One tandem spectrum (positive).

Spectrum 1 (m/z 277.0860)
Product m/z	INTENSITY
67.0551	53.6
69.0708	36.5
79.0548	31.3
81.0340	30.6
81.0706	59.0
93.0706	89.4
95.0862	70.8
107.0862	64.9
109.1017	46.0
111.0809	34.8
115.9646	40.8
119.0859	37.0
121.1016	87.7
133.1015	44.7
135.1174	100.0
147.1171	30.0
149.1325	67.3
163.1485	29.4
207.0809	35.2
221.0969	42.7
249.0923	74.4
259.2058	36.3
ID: Tentative composition C18H13O3+. May be an in-source fragment. tR 12.3 min.

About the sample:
Source given for the study: cereal vinegar sediment (food)
Instrument: Q Exactive HF-X
This injection: material: cereal vinegar sediment; method: positive mode, HSS T3, Q Exactive HF-X; extract: 80% methanol
Data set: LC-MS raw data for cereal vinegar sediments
Keywords: cereal vinegar sediment, LC-MS
